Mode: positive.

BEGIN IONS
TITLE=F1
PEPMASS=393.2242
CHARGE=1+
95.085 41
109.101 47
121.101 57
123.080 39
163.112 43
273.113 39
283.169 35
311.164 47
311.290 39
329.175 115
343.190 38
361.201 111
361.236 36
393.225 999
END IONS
Ion formula C20H34NaO6+; adduct and structure open. Another ion of the same compound would help confirm this. Observed at 21.0 min.

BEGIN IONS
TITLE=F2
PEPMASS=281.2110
95.086 204 C7H11+
109.101 251 C8H13+
133.101 215 C10H13+
137.096 206 C9H13O+
147.117 220 C11H15+
175.076 492
193.122 512 C12H17O2+
203.180 239 C15H23+
221.154 259 C14H21O2+
225.149 318 C13H21O3+
249.148 248
249.185 826 C16H25O2+
263.143 593
281.211 999 C17H29O3+ precursor
END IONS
Tentative composition C17H29O3+. Estimated probability 0.81. Observed at 21.1 min.

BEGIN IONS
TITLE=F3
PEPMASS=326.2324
85.028 356 C4H5O2+
115.039 489 C5H7O3+
161.096 57 C11H13O+
165.054 40 C9H9O3+
175.112 166 C12H15O+
193.123 90 C12H17O2+
203.107 84
218.070 49
221.117 999
224.079 48
234.063 66
253.144 231 C14H21O4+
277.180 134 C17H25O3+
309.206 948 C18H29O4+
END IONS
Ion C18H32NO4+, likely [M+NH4]+ of C18H28O4; structure open. Estimated probability 0.74. Observed at 21.1 min.

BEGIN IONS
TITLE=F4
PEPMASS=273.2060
69.070 166 C5H9+
81.070 145 C6H9+
83.086 197 C6H11+
93.070 142 C7H9+
95.086 436 C7H11+
97.101 140 C7H13+
109.101 237 C8H13+
121.101 352 C9H13+
125.096 191 C8H13O+
135.117 303 C10H15+
153.127 136 C10H17O+
191.180 429 C14H23+
209.190 296 C14H25O+
273.206 999 C15H29O4+ precursor
END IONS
Tentatively Pentadecanedioic acid, O=C(O)CCCCCCCCCCCCCC(=O)O or a related isomer (C15H28O4, [M+H]+). Likely class: Fatty Acyls. Estimated probability 0.52. Observed at 21.6 min.
Chance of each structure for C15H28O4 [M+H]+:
  Pentadecanedioic acid, O=C(O)CCCCCCCCCCCCCC(=O)O, p=27%
  something else, p=73%

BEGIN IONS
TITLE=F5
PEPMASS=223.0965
95.086 65 C7H11+
107.086 70 C8H11+
109.101 61 C8H13+
121.101 76 C9H13+
135.117 97 C10H15+
149.023 999 C8H5O3+
149.133 110
163.149 118
177.055 298 C10H9O3+
177.164 60
187.148 53
191.143 81
205.195 85
223.095 70 C12H15O4+ precursor
END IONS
Likely Diethyl phthalate, CCOC(=O)c1ccccc1C(=O)OCC or a close isomer (C12H14O4, [M+H]+). Estimated probability 0.90. Observed at 22.1 min.
Chance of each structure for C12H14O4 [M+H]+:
  Diethyl phthalate, CCOC(=O)c1ccccc1C(=O)OCC, p=41%
  something else, p=59%

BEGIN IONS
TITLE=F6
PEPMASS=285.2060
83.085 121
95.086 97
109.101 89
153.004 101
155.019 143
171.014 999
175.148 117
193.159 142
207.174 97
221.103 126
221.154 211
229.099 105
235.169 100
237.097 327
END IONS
Ion C16H29O4+, likely [M+H]+ of C16H28O4; structure open. Some main peaks are unassigned, so the spectrum may be mixed. Observed at 22.1 min.

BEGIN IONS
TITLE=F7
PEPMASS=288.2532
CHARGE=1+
95.086 343 C7H11+
106.086 503
109.101 698 C8H13+
123.117 591 C9H15+
137.132 472 C10H17+
193.195 931 C14H25+
203.180 637 C15H23+
211.206 443 C14H27O+
216.866 999
221.190 638 C15H25O+
239.164 353
239.200 899 C15H27O2+
257.211 707 C15H29O3+
271.227 377 C16H31O3+
END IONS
Ion formula C16H34NO3+; adduct and structure open. Estimated probability 1.00. Observed at 22.2 min.

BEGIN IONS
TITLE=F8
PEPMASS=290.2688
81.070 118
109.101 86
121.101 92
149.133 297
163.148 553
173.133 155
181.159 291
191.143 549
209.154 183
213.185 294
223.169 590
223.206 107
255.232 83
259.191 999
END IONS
Ion formula C16H36NO3+; adduct and structure open. Another ion of the same compound would help confirm this. Some main peaks are unassigned, so the spectrum may be mixed. Observed at 22.4 min.

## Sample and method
Source given for the study: environmental samples
This injection: extract: PPL solid-phase extraction; material: marine dissolved organic matter, PPL extract; method: laboratory 24
Study: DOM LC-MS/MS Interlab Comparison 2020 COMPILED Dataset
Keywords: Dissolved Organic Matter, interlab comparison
